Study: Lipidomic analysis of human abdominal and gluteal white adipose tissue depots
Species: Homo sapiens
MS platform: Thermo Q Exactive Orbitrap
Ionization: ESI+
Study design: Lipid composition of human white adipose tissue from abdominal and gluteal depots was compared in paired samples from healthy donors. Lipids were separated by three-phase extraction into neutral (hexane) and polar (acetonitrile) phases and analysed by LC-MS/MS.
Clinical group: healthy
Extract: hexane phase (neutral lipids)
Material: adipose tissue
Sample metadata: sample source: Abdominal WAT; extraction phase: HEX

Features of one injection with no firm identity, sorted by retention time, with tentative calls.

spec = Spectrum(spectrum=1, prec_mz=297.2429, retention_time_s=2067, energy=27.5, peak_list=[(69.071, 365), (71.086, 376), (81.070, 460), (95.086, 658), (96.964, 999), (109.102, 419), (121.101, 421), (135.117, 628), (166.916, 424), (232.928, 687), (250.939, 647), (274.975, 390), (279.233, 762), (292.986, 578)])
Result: Composition C18H33O3+; not identified further. Confidence 0.99. The spectrum may be mixed.
Peak assignments: m/z 69.071 C5H9+ | m/z 71.086 C5H11+ | m/z 81.070 C6H9+ | m/z 95.086 C7H11+ | m/z 109.102 C8H13+ (C10H20O3 lost) | m/z 279.233 C18H31O2+ (H2O lost)

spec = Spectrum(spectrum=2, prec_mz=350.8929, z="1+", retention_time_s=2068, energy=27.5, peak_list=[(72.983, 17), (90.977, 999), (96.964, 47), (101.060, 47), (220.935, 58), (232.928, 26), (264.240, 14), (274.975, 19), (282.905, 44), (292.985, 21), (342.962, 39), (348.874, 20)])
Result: Likely inorganic or metal-containing ion. Confidence 0.80.

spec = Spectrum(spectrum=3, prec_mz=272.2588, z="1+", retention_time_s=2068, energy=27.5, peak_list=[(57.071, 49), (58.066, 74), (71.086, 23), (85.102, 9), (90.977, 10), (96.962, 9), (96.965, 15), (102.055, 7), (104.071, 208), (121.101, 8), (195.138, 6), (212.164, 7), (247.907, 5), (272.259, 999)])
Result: [M+H]+ of C16H33NO2; a weak lead is 2-(Dodecyldimethylammonio)acetate, CCCCCCCCCCCC[N+](C)(C)CC(=O)[O-] or something close to it. Likely class: Carboxylic acids and derivatives. Confidence 0.68.
Peak assignments: m/z 57.071 C4H9+ | m/z 58.066 C3H8N+ | m/z 71.086 C5H11+ | m/z 85.102 C6H13+ (C10H21NO2 lost) | m/z 104.071 C4H10NO2+ (C12H24 lost) | m/z 272.259 C16H34NO2+ (precursor)
Chance of each structure for C16H33NO2 [M+H]+: 2-(Dodecyldimethylammonio)acetate, CCCCCCCCCCCC[N+](C)(C)CC(=O)[O-] (0.68) | not listed (0.32)

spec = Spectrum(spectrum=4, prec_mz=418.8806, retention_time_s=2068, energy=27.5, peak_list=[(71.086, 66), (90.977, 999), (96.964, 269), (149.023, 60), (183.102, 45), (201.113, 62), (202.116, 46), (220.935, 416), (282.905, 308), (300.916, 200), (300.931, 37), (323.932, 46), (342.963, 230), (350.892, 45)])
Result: Likely inorganic or metal-containing ion. Confidence 0.80.

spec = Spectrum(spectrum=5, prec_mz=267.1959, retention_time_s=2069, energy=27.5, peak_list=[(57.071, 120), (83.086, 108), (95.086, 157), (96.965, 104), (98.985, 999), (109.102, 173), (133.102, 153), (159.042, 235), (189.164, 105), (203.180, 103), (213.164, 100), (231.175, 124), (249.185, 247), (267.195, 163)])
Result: Composition C16H27O3+; not identified further.

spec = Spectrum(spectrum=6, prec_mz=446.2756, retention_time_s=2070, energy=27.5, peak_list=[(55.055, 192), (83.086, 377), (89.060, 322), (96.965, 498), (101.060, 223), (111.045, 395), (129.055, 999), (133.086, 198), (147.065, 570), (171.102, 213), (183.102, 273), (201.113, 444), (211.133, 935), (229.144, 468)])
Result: C22H40NO8+; most likely C22H36O8 as [M+NH4]+. No structure assigned. Confidence 0.78.
Peak assignments: m/z 55.055 C4H7+ | m/z 83.086 C6H11+ | m/z 89.060 C4H9O2+ | m/z 101.060 C5H9O2+ | m/z 111.045 C6H7O2+ | m/z 129.055 C6H9O3+ | m/z 133.086 C6H13O3+ | m/z 147.065 C6H11O4+ | m/z 171.102 C9H15O3+ | m/z 183.102 C10H15O3+ | m/z 201.113 C10H17O4+ | m/z 211.133 C12H19O3+ | m/z 229.144 C12H21O4+
Chance of each structure for C22H36O8 [M+NH4]+: O=C1CCCCC(=O)OCCCCOC(=O)CCCCC(=O)OCCCCCCO1 (in silico) (0.10) | CC1(C)COC(=O)CCCCC(=O)OCC(C)(C)COC(=O)CCCCC(=O)OC1 (0.06) | not listed (0.84)

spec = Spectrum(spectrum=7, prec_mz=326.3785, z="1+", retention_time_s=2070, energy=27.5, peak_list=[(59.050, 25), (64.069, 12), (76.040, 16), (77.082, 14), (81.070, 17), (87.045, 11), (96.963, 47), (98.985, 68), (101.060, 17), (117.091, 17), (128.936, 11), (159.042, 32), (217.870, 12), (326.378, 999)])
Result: Fragments with one fitting formula: 117.091 C6H13O2+, 101.060 C5H9O2+, 87.045 C4H7O2+, 81.070 C6H9+, 76.040 C2H6NO2+, 59.050 C3H7O+.

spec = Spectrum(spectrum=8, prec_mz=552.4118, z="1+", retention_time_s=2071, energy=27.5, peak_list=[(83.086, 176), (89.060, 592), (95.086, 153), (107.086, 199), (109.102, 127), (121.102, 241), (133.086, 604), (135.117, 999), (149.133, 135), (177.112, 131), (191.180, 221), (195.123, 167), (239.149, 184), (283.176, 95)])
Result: Best ion formula, uncertain: C28H58NO9+. Confidence 0.64.
Peak assignments: m/z 83.086 C6H11+ | m/z 89.060 C4H9O2+ | m/z 95.086 C7H11+ | m/z 107.086 C8H11+ | m/z 109.102 C8H13+ | m/z 133.086 C6H13O3+ | m/z 149.133 C11H17+ | m/z 177.112 C8H17O4+ | m/z 191.180 C14H23+ | m/z 195.123 C8H19O5+ | m/z 239.149 C10H23O6+ | m/z 283.176 C12H27O7+

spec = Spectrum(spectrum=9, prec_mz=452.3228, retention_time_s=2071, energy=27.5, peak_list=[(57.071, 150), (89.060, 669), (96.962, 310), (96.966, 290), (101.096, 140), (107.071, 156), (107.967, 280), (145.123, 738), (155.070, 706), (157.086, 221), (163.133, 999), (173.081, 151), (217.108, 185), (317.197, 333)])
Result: Tentatively Bis[2-(2-butoxyethoxy)ethyl] hexandioate, CCCCOCCOCCOC(=O)CCCCC(=O)OCCOCCOCCCC (C22H42O8, [M+NH4]+). Confidence 0.70.
Peak assignments: m/z 57.071 C4H9+ | m/z 89.060 C4H9O2+ | m/z 101.096 C6H13O+ | m/z 107.071 C4H11O3+ | m/z 145.123 C8H17O2+ | m/z 155.070 C8H11O3+ | m/z 157.086 C8H13O3+ | m/z 163.133 C8H19O3+ | m/z 173.081 C8H13O4+ | m/z 217.108 C10H17O5+
Chance of each structure for C22H42O8 [M+NH4]+: Bis[2-(2-butoxyethoxy)ethyl] hexandioate, CCCCOCCOCCOC(=O)CCCCC(=O)OCCOCCOCCCC (0.70) | not listed (0.30)

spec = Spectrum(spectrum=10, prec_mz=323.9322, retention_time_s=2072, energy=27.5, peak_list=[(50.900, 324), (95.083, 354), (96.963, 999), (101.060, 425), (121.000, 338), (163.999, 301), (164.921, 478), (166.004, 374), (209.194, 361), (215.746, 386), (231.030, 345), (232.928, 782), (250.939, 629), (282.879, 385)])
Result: Likely inorganic or metal-containing ion. This scan alone may not settle the call. Confidence 0.78.

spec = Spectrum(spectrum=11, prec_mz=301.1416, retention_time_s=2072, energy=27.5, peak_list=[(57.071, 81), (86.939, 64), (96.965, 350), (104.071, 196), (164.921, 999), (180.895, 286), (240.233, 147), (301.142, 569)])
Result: Composition C16H22NaO4+; not identified further. Another ion of the same compound would help confirm this. The spectrum may be mixed.

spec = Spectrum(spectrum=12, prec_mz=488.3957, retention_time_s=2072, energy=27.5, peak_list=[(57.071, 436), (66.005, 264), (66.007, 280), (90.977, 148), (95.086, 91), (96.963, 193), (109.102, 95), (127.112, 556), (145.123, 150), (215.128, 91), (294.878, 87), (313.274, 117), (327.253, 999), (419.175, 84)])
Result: Best ion formula, uncertain: C27H54NO6+.
Peak assignments: m/z 57.071 C4H9+ | m/z 95.086 C7H11+ | m/z 109.102 C8H13+ | m/z 127.112 C8H15O+ | m/z 145.123 C8H17O2+ | m/z 215.128 C11H19O4+ | m/z 327.253 C19H35O4+ (C8H19NO2 lost)

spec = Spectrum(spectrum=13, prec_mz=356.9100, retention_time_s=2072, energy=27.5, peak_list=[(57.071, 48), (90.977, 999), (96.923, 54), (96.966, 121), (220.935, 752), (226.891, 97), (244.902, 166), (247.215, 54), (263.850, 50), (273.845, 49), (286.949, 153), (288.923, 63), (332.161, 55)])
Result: Likely inorganic or metal-containing ion. This scan alone may not settle the call. Confidence 0.78. The spectrum may be mixed.

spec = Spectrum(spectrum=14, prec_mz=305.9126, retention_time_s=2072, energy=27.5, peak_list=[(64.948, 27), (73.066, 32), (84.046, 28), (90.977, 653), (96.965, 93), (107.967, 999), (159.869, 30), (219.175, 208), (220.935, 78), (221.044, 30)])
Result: Likely inorganic or metal-containing ion. Confidence 0.80.

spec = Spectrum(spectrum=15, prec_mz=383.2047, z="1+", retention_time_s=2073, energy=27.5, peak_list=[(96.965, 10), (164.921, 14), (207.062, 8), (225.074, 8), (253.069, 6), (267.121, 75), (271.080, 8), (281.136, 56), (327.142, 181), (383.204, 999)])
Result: Likely Tributyl citrate, CCCCOC(=O)CC(O)(CC(=O)OCCCC)C(=O)OCCCC (C18H32O7, [M+Na]+). Confidence 0.89.
Peak assignments: m/z 225.074 C9H14NaO5+ (C9H18O2 lost) | m/z 267.121 C12H20NaO5+ (C6H12O2 lost) | m/z 271.080 C10H16NaO7+ (C8H16 lost) | m/z 327.142 C14H24NaO7+ (C4H8 lost) | m/z 383.204 C18H32NaO7+ (precursor)
Chance of each structure for C18H32O7 [M+Na]+: Tributyl citrate, CCCCOC(=O)CC(O)(CC(=O)OCCCC)C(=O)OCCCC (0.89) | tris(2-methylpropyl) 2-hydroxypropane-1,2,3-tricarboxylate, CC(C)COC(=O)CC(O)(CC(=O)OCC(C)C)C(=O)OCC(C)C (0.06) | not listed (0.05)

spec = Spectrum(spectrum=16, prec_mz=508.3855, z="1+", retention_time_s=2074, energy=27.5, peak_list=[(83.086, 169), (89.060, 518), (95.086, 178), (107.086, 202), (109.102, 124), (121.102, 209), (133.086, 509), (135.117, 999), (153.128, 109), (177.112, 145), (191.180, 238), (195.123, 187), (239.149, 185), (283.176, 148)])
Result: C26H54NO8+; most likely C26H50O8 as [M+NH4]+. No structure assigned. Confidence 0.78.
Peak assignments: m/z 83.086 C6H11+ | m/z 89.060 C4H9O2+ | m/z 95.086 C7H11+ | m/z 107.086 C8H11+ | m/z 109.102 C8H13+ | m/z 133.086 C6H13O3+ | m/z 153.128 C10H17O+ | m/z 177.112 C8H17O4+ | m/z 191.180 C14H23+ | m/z 195.123 C8H19O5+ | m/z 239.149 C10H23O6+ | m/z 283.176 C12H27O7+

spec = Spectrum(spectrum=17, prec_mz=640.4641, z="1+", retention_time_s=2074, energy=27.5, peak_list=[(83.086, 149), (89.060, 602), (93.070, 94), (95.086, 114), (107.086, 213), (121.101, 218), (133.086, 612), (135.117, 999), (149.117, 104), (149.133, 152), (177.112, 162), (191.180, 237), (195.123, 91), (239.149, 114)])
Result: Best ion formula, uncertain: C32H66NO11+. The call may need more than this one scan. Confidence 0.79.
Peak assignments: m/z 83.086 C6H11+ | m/z 89.060 C4H9O2+ | m/z 93.070 C7H9+ | m/z 95.086 C7H11+ | m/z 107.086 C8H11+ | m/z 133.086 C6H13O3+ | m/z 149.117 C7H17O3+ | m/z 149.133 C11H17+ | m/z 177.112 C8H17O4+ | m/z 191.180 C14H23+ | m/z 195.123 C8H19O5+ | m/z 239.149 C10H23O6+

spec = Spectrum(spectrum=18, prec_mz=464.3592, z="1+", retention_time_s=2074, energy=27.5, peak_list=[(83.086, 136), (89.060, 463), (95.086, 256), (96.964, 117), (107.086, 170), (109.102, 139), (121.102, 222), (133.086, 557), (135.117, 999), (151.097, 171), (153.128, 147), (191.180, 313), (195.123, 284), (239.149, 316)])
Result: Tentative formulas, best first: C24H50NO7+ 0.83. If right, neutral C24H46O7, [M+NH4]+. Assuming C24H50NO7+: fragment formulas: 239.149 C10H23O6+, 195.123 C8H19O5+, 191.180 C14H23+, 153.128 C10H17O+, 151.097 C6H15O4+, 109.102 C8H13+, 107.086 C8H11+, 95.086 C7H11+, 83.086 C6H11+.

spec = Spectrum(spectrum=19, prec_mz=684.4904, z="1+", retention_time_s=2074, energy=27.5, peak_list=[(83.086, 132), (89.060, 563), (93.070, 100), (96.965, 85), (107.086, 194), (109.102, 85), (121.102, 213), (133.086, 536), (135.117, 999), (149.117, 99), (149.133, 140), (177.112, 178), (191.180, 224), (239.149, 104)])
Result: C34H70NO12+; most likely C34H66O12 as [M+NH4]+. No structure assigned. Confidence 0.70.
Peak assignments: m/z 83.086 C6H11+ | m/z 89.060 C4H9O2+ | m/z 93.070 C7H9+ | m/z 107.086 C8H11+ | m/z 109.102 C8H13+ | m/z 133.086 C6H13O3+ | m/z 149.117 C7H17O3+ | m/z 149.133 C11H17+ | m/z 177.112 C8H17O4+ | m/z 191.180 C14H23+ | m/z 239.149 C10H23O6+
Chance of each structure for C34H66O12 [M+NH4]+: CC(C)CC(C)(C#CC(C)(CC(C)C)OCCOCCOCCOCCOCCO)OCCOCCOCCOCCOCCO (0.21) | not listed (0.79)

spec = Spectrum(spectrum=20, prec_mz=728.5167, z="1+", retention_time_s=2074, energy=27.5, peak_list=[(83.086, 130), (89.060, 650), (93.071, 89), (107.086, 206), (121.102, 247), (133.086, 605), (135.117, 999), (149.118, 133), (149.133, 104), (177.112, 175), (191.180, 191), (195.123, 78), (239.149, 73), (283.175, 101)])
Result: Best ion formula, uncertain: C36H74NO13+. The call may need more than this one scan. Confidence 0.81.
Peak assignments: m/z 83.086 C6H11+ | m/z 89.060 C4H9O2+ | m/z 93.071 C7H9+ | m/z 107.086 C8H11+ | m/z 133.086 C6H13O3+ | m/z 149.118 C7H17O3+ | m/z 149.133 C11H17+ | m/z 177.112 C8H17O4+ | m/z 191.180 C14H23+ | m/z 195.123 C8H19O5+
Chance of each structure for C36H70O13 [M+NH4]+: CCCCCCCCCC(=O)OCCOCCOCCOCCOCCOCCOCCOCCOCCOCCOC(=O)CCCCC (0.12) | CCCCC(CC)C(=O)OCCOCCOCCOCCOCCOCCOCCOCCOCCOCCOC(=O)C(CC)CCCC (0.08) | CCCCCCCC(=O)OCCOCCOCCOCCOCCOCCOCCOCCOCCOCCOC(=O)C(CC)CCCC (0.04) | not listed (0.76)

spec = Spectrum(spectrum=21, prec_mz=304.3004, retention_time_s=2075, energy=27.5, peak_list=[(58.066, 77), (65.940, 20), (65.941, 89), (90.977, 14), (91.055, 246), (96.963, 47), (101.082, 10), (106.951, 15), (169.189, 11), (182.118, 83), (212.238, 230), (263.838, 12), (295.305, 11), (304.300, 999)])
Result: [M]+ of C21H38N; a weak lead is Benzododecinium, CCCCCCCCCCCC[N+](C)(C)Cc1ccccc1 or something close to it. The call may need more than this one scan. Confidence 0.60.
Peak assignments: m/z 58.066 C3H8N+ | m/z 91.055 C7H7+ | m/z 212.238 C14H30N+ (C7H8 lost) | m/z 304.300 C21H38N+ (precursor)
Chance of each structure for C21H38N [M]+: Benzododecinium, CCCCCCCCCCCC[N+](C)(C)Cc1ccccc1 (0.60) | not listed (0.40)

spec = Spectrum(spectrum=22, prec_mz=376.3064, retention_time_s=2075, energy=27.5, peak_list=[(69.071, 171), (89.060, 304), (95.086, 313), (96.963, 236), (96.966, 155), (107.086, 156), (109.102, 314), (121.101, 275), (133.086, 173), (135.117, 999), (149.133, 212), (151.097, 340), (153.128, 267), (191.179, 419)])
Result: Best ion formula, uncertain: C20H42NO5+. Confidence 0.67.
Peak assignments: m/z 69.071 C5H9+ | m/z 95.086 C7H11+ | m/z 107.086 C8H11+ | m/z 109.102 C8H13+ | m/z 149.133 C11H17+ | m/z 151.097 C6H15O4+ | m/z 153.128 C10H17O+ | m/z 191.179 C14H23+ (C6H19NO5 lost)

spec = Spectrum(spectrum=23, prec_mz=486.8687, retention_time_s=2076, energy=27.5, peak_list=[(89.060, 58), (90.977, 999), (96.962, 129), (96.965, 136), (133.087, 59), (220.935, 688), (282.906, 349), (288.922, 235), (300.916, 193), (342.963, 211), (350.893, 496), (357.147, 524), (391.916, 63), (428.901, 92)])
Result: Likely inorganic or metal-containing ion. Confidence 0.80.

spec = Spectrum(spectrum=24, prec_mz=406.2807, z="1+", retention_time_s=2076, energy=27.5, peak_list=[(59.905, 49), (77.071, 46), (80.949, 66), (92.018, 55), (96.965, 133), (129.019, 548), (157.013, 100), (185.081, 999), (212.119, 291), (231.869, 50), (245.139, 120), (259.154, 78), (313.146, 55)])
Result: [M+NH4]+ of C20H36O7; a weak lead is CCCCCCOC(=O)C(O)(CC(=O)OCCCC)CC(=O)OCCCC or something close to it. Confidence 0.52.
Peak assignments: m/z 129.019 C5H5O4+ | m/z 157.013 C6H5O5+ | m/z 185.081 C9H13O4+ | m/z 245.139 C12H21O5+ (C8H19NO2 lost) | m/z 259.154 C13H23O5+ (C7H17NO2 lost)
Chance of each structure for C20H36O7 [M+NH4]+: CCCCCCOC(=O)C(O)(CC(=O)OCCCC)CC(=O)OCCCC (0.24) | CCCCCCOC(=O)CC(O)(CC(=O)OCCCC)C(=O)OCCCC (in silico) (0.07) | not listed (0.69)

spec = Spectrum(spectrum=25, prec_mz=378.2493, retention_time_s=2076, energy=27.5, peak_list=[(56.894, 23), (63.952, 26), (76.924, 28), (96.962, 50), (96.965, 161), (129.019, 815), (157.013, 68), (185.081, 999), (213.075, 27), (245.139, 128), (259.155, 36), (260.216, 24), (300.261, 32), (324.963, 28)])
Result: Likely Tributyl citrate, CCCCOC(=O)CC(O)(CC(=O)OCCCC)C(=O)OCCCC (C18H32O7, [M+NH4]+). Likely class: Carboxylic acids and derivatives. Confidence 0.71.
Peak assignments: m/z 129.019 C5H5O4+ | m/z 157.013 C6H5O5+ | m/z 185.081 C9H13O4+ (C9H23NO3 lost) | m/z 245.139 C12H21O5+ (*C(O)(CC(=O)OCCCC)C(=O)OCCCC)
Chance of each structure for C18H32O7 [M+NH4]+: Tributyl citrate, CCCCOC(=O)CC(O)(CC(=O)OCCCC)C(=O)OCCCC (0.71) | tris(2-methylpropyl) 2-hydroxypropane-1,2,3-tricarboxylate, CC(C)COC(=O)CC(O)(CC(=O)OCC(C)C)C(=O)OCC(C)C (0.05) | dibutyl 2-(1-butylperoxyethenyl)-2-hydroxybutanedioate, C=C(OOCCCC)C(O)(CC(=O)OCCCC)C(=O)OCCCC (0.03) | not listed (0.21)

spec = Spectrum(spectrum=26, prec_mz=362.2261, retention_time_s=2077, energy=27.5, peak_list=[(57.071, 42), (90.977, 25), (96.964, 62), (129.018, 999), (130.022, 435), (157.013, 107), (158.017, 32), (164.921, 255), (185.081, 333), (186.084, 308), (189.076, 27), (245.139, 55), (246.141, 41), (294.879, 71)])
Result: Likely Tributyl citrate, CCCCOC(=O)CC(O)(CC(=O)OCCCC)C(=O)OCCCC (C18H32O7, [M+H]+). Likely class: Carboxylic acids and derivatives. The selected precursor is its M+1 isotope peak. Confidence 0.77.

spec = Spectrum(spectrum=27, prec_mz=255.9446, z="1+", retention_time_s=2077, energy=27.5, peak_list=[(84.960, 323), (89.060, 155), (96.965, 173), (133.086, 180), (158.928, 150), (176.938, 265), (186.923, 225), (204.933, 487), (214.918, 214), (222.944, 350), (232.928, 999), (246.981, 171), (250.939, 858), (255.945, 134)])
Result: Likely inorganic or metal-containing ion. Confidence 0.80.

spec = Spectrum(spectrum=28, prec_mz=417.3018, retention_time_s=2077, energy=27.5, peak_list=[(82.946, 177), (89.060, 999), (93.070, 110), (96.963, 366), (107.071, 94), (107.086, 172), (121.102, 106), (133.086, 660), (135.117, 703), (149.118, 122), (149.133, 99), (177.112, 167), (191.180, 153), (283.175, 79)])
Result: Fragments with one fitting formula: 149.133 C11H17+, 149.118 C7H17O3+, 133.086 C6H13O3+, 107.086 C8H11+, 107.071 C4H11O3+, 93.070 C7H9+, 89.060 C4H9O2+. Commonly read as 133.086 (polyethylene glycol unit), 89.060 (polyethylene glycol unit), though other structures fit.

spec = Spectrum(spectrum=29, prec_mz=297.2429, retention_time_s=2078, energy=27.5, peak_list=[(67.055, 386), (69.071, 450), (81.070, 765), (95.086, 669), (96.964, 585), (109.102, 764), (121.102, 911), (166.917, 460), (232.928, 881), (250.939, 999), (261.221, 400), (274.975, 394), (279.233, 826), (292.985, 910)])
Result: Composition C18H33O3+; not identified further. Confidence 1.00. The spectrum may be mixed.
Peak assignments: m/z 67.055 C5H7+ | m/z 69.071 C5H9+ | m/z 81.070 C6H9+ | m/z 95.086 C7H11+ | m/z 109.102 C8H13+ (C10H20O3 lost) | m/z 279.233 C18H31O2+ (H2O lost)
